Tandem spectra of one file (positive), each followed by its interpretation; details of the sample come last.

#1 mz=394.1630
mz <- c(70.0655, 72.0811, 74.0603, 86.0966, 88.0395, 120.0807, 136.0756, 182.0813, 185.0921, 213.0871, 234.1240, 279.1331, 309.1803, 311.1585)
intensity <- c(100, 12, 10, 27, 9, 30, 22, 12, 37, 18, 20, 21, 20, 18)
ion <- c("C4H8N+", "C4H10N+", "C3H8NO+", "C5H12N+", "C3H6NO2+", NA, "C8H10NO+", "C9H12NO3+", "C8H13N2O3+", "C9H13N2O4+", "C12H16N3O2+", "C14H19N2O4+", NA, "C15H23N2O5+ loss of C3HNO2")
Assignment: Tentatively Asp-Pro-Tyr, NC(CC(=O)O)C(=O)N1CCCC1C(=O)NC(Cc1ccc(O)cc1)C(=O)O or a related isomer (C18H23N3O7, [M+H]+). RT 45 s.
Chance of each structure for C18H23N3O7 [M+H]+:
  0.38 Asp-Pro-Tyr, NC(CC(=O)O)C(=O)N1CCCC1C(=O)NC(Cc1ccc(O)cc1)C(=O)O
  0.03 Asp-Tyr-Pro, NC(CC(=O)O)C(=O)NC(Cc1ccc(O)cc1)C(=O)N1CCCC1C(=O)O
  0.59 other

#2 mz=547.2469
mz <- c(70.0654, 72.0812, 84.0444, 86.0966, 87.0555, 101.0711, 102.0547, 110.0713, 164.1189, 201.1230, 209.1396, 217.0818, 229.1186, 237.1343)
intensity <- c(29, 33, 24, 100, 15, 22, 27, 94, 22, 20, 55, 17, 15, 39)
ion <- c("C4H8N+", "C4H10N+", "C4H6NO+", "C5H12N+", "C3H7N2O+", "C4H9N2O+", "C4H8NO2+", "C5H8N3+", "C9H14N3+", "C9H17N2O3+", NA, "C8H13N2O5+", NA, NA)
Assignment: Ion C25H35N6O8+, likely [M+H]+ of C25H34N6O8; structure open. Likely class: Polypeptides. RT 45 s.
Chance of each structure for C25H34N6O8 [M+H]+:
  0.15 CC(C)C(NC(=O)C(N)Cc1cnc[nH]1)C(=O)NC(CCC(=O)O)C(=O)NC(Cc1ccc(O)cc1)C(=O)O (in silico)
  0.03 CC(C)C(NC(=O)C(N)Cc1cnc[nH]1)C(=O)NC(Cc1ccc(O)cc1)C(=O)NC(CCC(=O)O)C(=O)O (in silico)
  0.82 other

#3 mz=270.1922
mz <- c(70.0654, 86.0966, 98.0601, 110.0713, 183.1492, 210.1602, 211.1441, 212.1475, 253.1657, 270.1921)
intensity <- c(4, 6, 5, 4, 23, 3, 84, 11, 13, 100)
ion <- c("C4H8N+", "C5H12N+", "C5H8NO+", "C5H8N3+", "C10H19N2O+ loss of C2H5N3O", "C11H20N3O+ loss of CH4N2O", "C11H19N2O2+ loss of CH5N3", NA, "C12H21N4O2+ loss of NH3", "C12H24N5O2+ (precursor)")
Assignment: Tentatively cyclo(L-Leu-Arg), CC(C)CC1NC(=O)C(CCCNC(=N)N)NC1=O or a related isomer (C12H23N5O2, [M+H]+). Likely class: Carboxylic acids and derivatives. RT 46 s.
Chance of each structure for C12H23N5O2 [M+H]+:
  0.36 cyclo(L-Leu-Arg), CC(C)CC1NC(=O)C(CCCNC(=N)N)NC1=O
  0.08 CCC(C)C1NC(=O)C(CCCNC(=N)N)NC1=O (in silico)
  0.56 other

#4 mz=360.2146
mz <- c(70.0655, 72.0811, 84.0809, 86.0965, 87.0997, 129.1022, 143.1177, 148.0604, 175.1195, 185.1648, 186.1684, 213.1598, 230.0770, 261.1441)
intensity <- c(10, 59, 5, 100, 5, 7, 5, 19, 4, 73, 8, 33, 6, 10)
ion <- c("C4H8N+", "C4H10N+", "C5H10N+", "C5H12N+", NA, "C6H13N2O+", "C7H15N2O+", "C5H10NO4+", NA, "C10H21N2O+", NA, "C11H21N2O2+", "C8H12N3O5+", "C11H21N2O5+ loss of C5H9NO")
Assignment: Tentatively Leu-Val-Glu, CC(C)CC(N)C(=O)NC(C(=O)NC(CCC(=O)O)C(=O)O)C(C)C or a related isomer (C16H29N3O6, [M+H]+). Likely class: Polypeptides. RT 46 s.
Chance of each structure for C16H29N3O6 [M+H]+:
  0.08 Leu-Val-Glu, CC(C)CC(N)C(=O)NC(C(=O)NC(CCC(=O)O)C(=O)O)C(C)C
  0.06 Val-Leu-Glu, CC(C)CC(NC(=O)C(N)C(C)C)C(=O)NC(CCC(=O)O)C(=O)O
  0.86 other

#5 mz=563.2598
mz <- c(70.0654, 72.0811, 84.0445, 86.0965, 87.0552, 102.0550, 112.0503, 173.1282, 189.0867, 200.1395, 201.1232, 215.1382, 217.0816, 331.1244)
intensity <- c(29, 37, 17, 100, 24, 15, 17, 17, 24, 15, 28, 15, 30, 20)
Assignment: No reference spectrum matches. Formula candidates: C28H39N2O10+ (score 0.10, explains 95%). Low-mass fragments fit 112.0503 C4H6N3O+, 102.0550 C4H8NO2+, 87.0552 C3H7N2O+, 86.0965 C5H12N+, 84.0445 C4H6NO+, 72.0811 C4H10N+, 70.0654 C4H8N+. RT 47 s.

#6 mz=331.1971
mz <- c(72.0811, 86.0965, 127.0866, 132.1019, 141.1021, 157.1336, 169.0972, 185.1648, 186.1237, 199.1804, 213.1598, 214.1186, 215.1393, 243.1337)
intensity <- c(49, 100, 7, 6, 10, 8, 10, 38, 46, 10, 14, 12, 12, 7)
ion <- c("C4H10N+", "C5H12N+", "C6H11N2O+", "C6H14NO2+", "C7H13N2O+", "C8H17N2O+", "C8H13N2O2+", "C10H21N2O+", "C8H16N3O2+", "C11H23N2O+", "C11H21N2O2+", "C9H16N3O3+", "C10H19N2O3+", "C11H19N2O4+ loss of C3H8N2O")
Assignment: Tentatively Asn-Val-Val, CC(C)C(NC(=O)C(NC(=O)C(N)CC(N)=O)C(C)C)C(=O)O or a related isomer (C14H26N4O5, [M+H]+). Likely class: Polypeptides. RT 47 s.
Chance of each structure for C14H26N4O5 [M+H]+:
  0.37 Asn-Val-Val, CC(C)C(NC(=O)C(NC(=O)C(N)CC(N)=O)C(C)C)C(=O)O
  0.63 other

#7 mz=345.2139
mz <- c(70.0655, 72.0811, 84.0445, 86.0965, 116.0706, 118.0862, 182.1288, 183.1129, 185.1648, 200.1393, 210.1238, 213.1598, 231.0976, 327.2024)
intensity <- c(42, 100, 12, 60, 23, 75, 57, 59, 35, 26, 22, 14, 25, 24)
ion <- c("C4H8N+", "C4H10N+", "C4H6NO+", "C5H12N+", "C5H10NO2+", "C5H12NO2+", "C9H16N3O+", "C9H15N2O2+", "C10H21N2O+", "C9H18N3O2+", "C10H16N3O2+", "C11H21N2O2+", "C9H15N2O5+", "C15H27N4O4+ loss of H2O")
Assignment: Tentatively Gln-Val-Val, CC(C)C(NC(=O)C(NC(=O)C(N)CCC(N)=O)C(C)C)C(=O)O or a related isomer (C15H28N4O5, [M+H]+). RT 47 s.
Chance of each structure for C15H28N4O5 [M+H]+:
  0.39 Gln-Val-Val, CC(C)C(NC(=O)C(NC(=O)C(N)CCC(N)=O)C(C)C)C(=O)O
  0.61 other

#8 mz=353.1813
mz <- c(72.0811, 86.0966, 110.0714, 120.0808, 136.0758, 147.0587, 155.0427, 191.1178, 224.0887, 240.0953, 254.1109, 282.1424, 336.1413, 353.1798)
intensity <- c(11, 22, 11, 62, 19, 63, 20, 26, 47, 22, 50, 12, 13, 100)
ion <- c("C4H10N+", "C5H12N+", "C5H8N3+", NA, "C8H10NO+", NA, "C4H8N2NaO3+", "C11H15N2O+", "C9H15NNaO4+", "C8H15N3NaO4+", "C9H17N3NaO4+ loss of C5H9NO", "C11H21N3NaO4+ loss of C3H5NO", NA, "C14H26N4NaO5+ (precursor)")
Assignment: Ion C14H26N4NaO5+, likely [M+Na]+ of C14H26N4O5; structure open. Another ion of the same compound would help confirm this. RT 48 s.

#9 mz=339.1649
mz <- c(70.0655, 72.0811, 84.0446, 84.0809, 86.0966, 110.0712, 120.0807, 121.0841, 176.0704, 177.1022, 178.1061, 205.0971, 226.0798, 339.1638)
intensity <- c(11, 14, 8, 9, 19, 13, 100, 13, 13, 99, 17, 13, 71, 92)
ion <- c("C4H8N+", "C4H10N+", "C4H6NO+", "C5H10N+", "C5H12N+", "C5H8N3+", NA, NA, "C10H10NO2+", "C10H13N2O+", NA, "C11H13N2O2+", "C7H13N3NaO4+", "C13H24N4NaO5+ (precursor)")
Assignment: Ion C13H24N4NaO5+, likely [M+Na]+ of C13H24N4O5; structure open. RT 48 s.

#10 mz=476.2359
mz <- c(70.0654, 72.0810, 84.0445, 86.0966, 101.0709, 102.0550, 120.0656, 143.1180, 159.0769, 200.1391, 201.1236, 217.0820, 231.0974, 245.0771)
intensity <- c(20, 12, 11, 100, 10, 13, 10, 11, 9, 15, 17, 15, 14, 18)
ion <- c("C4H8N+", "C4H10N+", "C4H6NO+", "C5H12N+", "C4H9N2O+", "C4H8NO2+", NA, "C7H15N2O+", "C6H11N2O3+", "C9H18N3O2+", "C9H17N2O3+", "C8H13N2O5+", "C9H15N2O5+", "C9H13N2O6+")
Assignment: Ion C19H34N5O9+, likely [M+H]+ of C19H33N5O9; structure open. This scan alone may not settle the call. RT 48 s.

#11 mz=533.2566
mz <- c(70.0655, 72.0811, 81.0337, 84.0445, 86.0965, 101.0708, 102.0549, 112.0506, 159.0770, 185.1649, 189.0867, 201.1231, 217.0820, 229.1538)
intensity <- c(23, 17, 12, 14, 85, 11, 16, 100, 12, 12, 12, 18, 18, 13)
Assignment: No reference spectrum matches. No confident formula. Low-mass fragments fit 102.0549 C4H8NO2+, 101.0708 C4H9N2O+, 86.0965 C5H12N+, 84.0445 C4H6NO+, 81.0337 C5H5O+, 72.0811 C4H10N+, 70.0655 C4H8N+. RT 49 s.

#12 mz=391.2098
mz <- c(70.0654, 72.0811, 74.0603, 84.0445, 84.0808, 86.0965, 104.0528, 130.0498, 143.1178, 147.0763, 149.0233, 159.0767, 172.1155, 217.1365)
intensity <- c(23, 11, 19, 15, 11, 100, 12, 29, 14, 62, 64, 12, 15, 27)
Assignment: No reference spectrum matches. No confident formula. Low-mass fragments fit 147.0763 C5H11N2O3+, 130.0498 C5H8NO3+, 86.0965 C5H12N+, 84.0808 C5H10N+, 84.0445 C4H6NO+, 74.0603 C3H8NO+, 72.0811 C4H10N+, 70.0654 C4H8N+. RT 50 s.

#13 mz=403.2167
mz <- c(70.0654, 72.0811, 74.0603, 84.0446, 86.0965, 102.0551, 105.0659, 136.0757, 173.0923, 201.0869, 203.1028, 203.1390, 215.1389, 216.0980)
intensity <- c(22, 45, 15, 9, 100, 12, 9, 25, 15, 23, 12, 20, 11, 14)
ion <- c("C4H8N+", "C4H10N+", "C3H8NO+", "C4H6NO+", "C5H12N+", "C4H8NO2+", "C3H9N2O2+", "C8H10NO+", "C7H13N2O3+", "C8H13N2O4+", "C8H15N2O4+", "C9H19N2O3+", "C10H19N2O3+", "C8H14N3O4+")
Assignment: Ion C17H31N4O7+, likely [M+H]+ of C17H30N4O7; structure open. RT 50 s.

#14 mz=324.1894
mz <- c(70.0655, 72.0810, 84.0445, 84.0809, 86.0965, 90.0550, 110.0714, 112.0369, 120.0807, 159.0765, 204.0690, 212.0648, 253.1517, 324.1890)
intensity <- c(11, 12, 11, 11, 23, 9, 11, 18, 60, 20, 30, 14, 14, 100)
ion <- c("C4H8N+", "C4H10N+", "C4H6NO+", "C5H10N+", "C5H12N+", "C3H8NO2+", "C5H8N3+", "C3H7NNaO2+", NA, "C6H11N2O3+", NA, "C6H11N3NaO4+", "C11H22N2NaO3+ loss of C3H5NO", "C14H27N3NaO4+ (precursor)")
Assignment: Best ion formula, uncertain: C14H27N3NaO4+. RT 50 s.

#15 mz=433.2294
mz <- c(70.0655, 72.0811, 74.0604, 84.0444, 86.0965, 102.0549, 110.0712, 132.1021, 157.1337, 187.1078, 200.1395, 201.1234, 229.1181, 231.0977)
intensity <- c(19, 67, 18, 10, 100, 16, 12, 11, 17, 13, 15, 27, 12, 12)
ion <- c("C4H8N+", "C4H10N+", "C3H8NO+", "C4H6NO+", "C5H12N+", "C4H8NO2+", "C5H8N3+", "C6H14NO2+", "C8H17N2O+", "C8H15N2O3+", "C9H18N3O2+", "C9H17N2O3+", "C10H17N2O4+", "C9H15N2O5+")
Assignment: Ion C18H33N4O8+, likely [M+H]+ of C18H32N4O8; structure open. RT 51 s.

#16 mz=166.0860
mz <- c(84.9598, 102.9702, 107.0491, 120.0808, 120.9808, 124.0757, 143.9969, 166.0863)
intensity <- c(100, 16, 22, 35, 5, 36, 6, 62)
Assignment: Composition C9H12NO2+; not identified further. Possibly formed in the source. RT 51 s.

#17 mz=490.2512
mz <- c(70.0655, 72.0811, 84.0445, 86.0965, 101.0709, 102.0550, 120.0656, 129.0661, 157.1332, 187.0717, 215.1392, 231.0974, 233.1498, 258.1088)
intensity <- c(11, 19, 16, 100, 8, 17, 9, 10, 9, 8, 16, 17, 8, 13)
ion <- c("C4H8N+", "C4H10N+", "C4H6NO+", "C5H12N+", "C4H9N2O+", "C4H8NO2+", NA, "C5H9N2O2+", "C8H17N2O+", "C7H11N2O4+", "C10H19N2O3+", "C9H15N2O5+", "C10H21N2O4+", "C10H16N3O5+")
Assignment: Composition C20H36N5O9+; not identified further. This scan alone may not settle the call. RT 52 s.

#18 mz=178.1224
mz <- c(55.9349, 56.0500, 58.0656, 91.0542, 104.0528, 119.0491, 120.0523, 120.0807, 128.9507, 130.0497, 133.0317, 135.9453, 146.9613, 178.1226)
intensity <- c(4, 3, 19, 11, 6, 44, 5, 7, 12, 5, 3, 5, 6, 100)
ion <- c(NA, "C3H6N+", "C3H8N+ dimethyliminium", "C7H7+ loss of C4H9NO", NA, "C8H7O+ loss of C3H9N", NA, NA, NA, NA, NA, NA, NA, "C11H16NO+ (precursor)")
Assignment: Likely trimethyl(phenacyl)azanium, C[N+](C)(C)CC(=O)c1ccccc1 (C11H16NO, [M]+). RT 52 s.
Chance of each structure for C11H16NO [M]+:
  0.73 trimethyl(phenacyl)azanium, C[N+](C)(C)CC(=O)c1ccccc1
  0.27 other

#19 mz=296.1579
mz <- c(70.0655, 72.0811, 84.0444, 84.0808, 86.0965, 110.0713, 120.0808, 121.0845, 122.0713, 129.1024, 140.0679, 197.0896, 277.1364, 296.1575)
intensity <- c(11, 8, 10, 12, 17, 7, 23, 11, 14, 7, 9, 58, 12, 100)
ion <- c("C4H8N+", "C4H10N+", "C4H6NO+", "C5H10N+", "C5H12N+", "C5H8N3+", NA, NA, "C6H8N3+", "C6H13N2O+", "C5H11NNaO2+", "C7H14N2NaO3+ loss of C5H9NO", NA, "C12H23N3NaO4+ (precursor)")
Assignment: Tentatively Gly-Val-Val, CC(C)C(NC(=O)C(NC(=O)CN)C(C)C)C(=O)O or a related isomer (C12H23N3O4, [M+Na]+). Another ion of the same compound would help confirm this. RT 53 s.

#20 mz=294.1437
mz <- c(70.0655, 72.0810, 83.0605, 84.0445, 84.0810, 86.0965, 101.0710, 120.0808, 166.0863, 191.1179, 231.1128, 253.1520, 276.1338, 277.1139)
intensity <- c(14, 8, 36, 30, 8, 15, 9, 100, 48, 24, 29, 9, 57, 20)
ion <- c("C4H8N+", "C4H10N+", "C4H7N2+", "C4H6NO+", "C5H10N+", "C5H12N+", "C4H9N2O+", NA, "C9H12NO2+", "C11H15N2O+", "C13H15N2O2+ loss of CH5NO2", NA, "C14H18N3O3+ loss of H2O", NA)
Assignment: Tentatively Gln-Phe, NC(=O)CCC(N)C(=O)NC(Cc1ccccc1)C(=O)O or a related isomer (C14H19N3O4, [M+H]+). Likely class: Carboxylic acids and derivatives. RT 53 s.
Chance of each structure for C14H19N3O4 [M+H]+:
  0.67 Gln-Phe, NC(=O)CCC(N)C(=O)NC(Cc1ccccc1)C(=O)O
  0.33 other

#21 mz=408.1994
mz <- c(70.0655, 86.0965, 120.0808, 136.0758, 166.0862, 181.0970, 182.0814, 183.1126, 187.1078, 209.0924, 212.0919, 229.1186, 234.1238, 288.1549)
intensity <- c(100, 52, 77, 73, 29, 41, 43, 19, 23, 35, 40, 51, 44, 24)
ion <- c("C4H8N+", "C5H12N+", NA, "C8H10NO+", "C9H12NO2+", "C9H13N2O2+", "C9H12NO3+", "C9H15N2O2+", "C8H15N2O3+", "C10H13N2O3+", "C10H14NO4+", "C10H17N2O4+", "C14H18O3+•", "C12H22N3O5+")
Assignment: Best ion formula, uncertain: C16H30N3O9+. RT 53 s.

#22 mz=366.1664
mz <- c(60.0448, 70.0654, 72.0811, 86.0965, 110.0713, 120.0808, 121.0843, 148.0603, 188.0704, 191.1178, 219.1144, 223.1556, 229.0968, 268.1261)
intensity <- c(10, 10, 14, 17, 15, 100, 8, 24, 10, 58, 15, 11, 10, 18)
ion <- c("C2H6NO+", "C4H8N+", "C4H10N+", "C5H12N+", "C5H8N3+", NA, NA, "C5H10NO4+", "C11H10NO2+", "C11H15N2O+", NA, "C13H21NO2+•", "C13H13N2O2+", NA)
Assignment: Tentatively Ala-Phe-Glu, CC(N)C(=O)NC(Cc1ccccc1)C(=O)NC(CCC(=O)O)C(=O)O or a related isomer (C17H23N3O6, [M+H]+). RT 53 s.
Chance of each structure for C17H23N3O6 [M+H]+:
  0.09 Ala-Phe-Glu, CC(N)C(=O)NC(Cc1ccccc1)C(=O)NC(CCC(=O)O)C(=O)O
  0.08 Phe-Ala-Glu, CC(NC(=O)C(N)Cc1ccccc1)C(=O)NC(CCC(=O)O)C(=O)O
  0.83 other

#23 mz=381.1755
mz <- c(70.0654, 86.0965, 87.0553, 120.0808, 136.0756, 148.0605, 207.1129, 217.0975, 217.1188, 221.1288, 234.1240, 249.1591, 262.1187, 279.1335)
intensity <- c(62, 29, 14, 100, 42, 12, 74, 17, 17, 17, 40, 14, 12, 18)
ion <- c("C4H8N+", "C5H12N+", "C3H7N2O+", NA, "C8H10NO+", "C5H10NO4+", "C11H15N2O2+", "C12H13N2O2+", "C9H17N2O4+", "C12H17N2O2+", "C12H16N3O2+", "C14H21N2O2+", "C13H16N3O3+", "C14H19N2O4+")
Assignment: Best ion formula, uncertain: C17H25N4O6+. RT 54 s.
Chance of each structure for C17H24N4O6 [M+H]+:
  0.14 Asn-Phe-Thr, CC(O)C(NC(=O)C(Cc1ccccc1)NC(=O)C(N)CC(N)=O)C(=O)O
  0.86 other

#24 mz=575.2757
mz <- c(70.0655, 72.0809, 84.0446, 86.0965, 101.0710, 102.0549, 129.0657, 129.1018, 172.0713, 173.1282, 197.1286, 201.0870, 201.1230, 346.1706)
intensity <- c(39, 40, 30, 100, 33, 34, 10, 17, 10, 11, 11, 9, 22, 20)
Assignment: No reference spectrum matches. No confident formula. Low-mass fragments fit 172.0713 C6H10N3O3+, 129.0657 C5H9N2O2+, 102.0549 C4H8NO2+, 101.0710 C4H9N2O+, 86.0965 C5H12N+, 84.0446 C4H6NO+, 72.0809 C4H10N+, 70.0655 C4H8N+. RT 54 s.

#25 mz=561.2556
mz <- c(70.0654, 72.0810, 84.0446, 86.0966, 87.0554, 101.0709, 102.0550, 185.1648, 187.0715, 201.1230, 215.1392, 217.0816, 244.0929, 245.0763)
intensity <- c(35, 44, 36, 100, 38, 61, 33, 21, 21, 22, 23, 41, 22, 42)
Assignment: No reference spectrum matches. No confident formula. Low-mass fragments fit 102.0550 C4H8NO2+, 101.0709 C4H9N2O+, 87.0554 C3H7N2O+, 86.0966 C5H12N+, 84.0446 C4H6NO+, 72.0810 C4H10N+, 70.0654 C4H8N+. RT 55 s.

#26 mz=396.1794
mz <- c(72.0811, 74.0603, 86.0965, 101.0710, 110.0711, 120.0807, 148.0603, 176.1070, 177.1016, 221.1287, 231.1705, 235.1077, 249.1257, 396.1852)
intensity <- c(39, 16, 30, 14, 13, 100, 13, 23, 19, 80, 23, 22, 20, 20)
ion <- c("C4H10N+", "C3H8NO+", "C5H12N+", "C4H9N2O+", "C5H8N3+", NA, "C5H10NO4+", "C11H14NO+", "C10H13N2O+", "C12H17N2O2+", "C11H23N2O3+", "C12H15N2O3+", "C10H21N2O3S+", NA)
Assignment: Best ion formula, uncertain: C15H30N3O7S+. Another ion of the same compound would help confirm this. RT 56 s.

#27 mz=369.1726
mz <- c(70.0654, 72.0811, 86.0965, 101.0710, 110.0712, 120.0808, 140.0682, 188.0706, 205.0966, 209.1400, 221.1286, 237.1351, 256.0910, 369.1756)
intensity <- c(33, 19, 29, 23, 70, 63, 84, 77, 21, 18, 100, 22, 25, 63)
ion <- c("C4H8N+", "C4H10N+", "C5H12N+", "C4H9N2O+", "C5H8N3+", NA, "C5H11NNaO2+", "C11H10NO2+", "C11H13N2O2+", "C10H17N4O+", "C12H17N2O2+", "C11H17N4O2+", "C8H15N3NaO5+", "C14H26N4NaO6+ (precursor)")
Assignment: Best ion formula, uncertain: C14H26N4NaO6+. Another ion of the same compound would help confirm this. RT 56 s.

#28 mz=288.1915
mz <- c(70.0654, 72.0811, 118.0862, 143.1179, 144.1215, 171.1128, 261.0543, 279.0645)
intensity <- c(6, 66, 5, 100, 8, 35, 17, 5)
ion <- c("C4H8N+", "C4H10N+", "C5H12NO2+", "C7H15N2O+", NA, "C8H15N2O2+", NA, NA)
Assignment: Tentatively Ala-Val-Val, CC(N)C(=O)NC(C(=O)NC(C(=O)O)C(C)C)C(C)C or a related isomer (C13H25N3O4, [M+H]+). RT 57 s.
Chance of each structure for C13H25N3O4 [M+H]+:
  0.62 Ala-Val-Val, CC(N)C(=O)NC(C(=O)NC(C(=O)O)C(C)C)C(C)C
  0.38 other

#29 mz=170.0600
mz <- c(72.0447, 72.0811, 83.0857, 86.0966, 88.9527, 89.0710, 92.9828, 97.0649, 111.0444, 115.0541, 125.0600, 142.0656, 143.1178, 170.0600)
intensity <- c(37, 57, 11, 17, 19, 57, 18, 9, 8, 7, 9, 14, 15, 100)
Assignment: Best ion formula, uncertain: C11H8NO+. Possibly formed in the source. Some main peaks are unassigned, so the spectrum may be mixed. RT 57 s.

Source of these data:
Species: Mus musculus
MS platform: Q Exactive
Sample metadata: strain: C57BL/6N; method: C18 UHPLC, Q Exactive, positive mode; material: feces
Project: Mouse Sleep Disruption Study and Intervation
Keywords: Sleep Disruption
Repository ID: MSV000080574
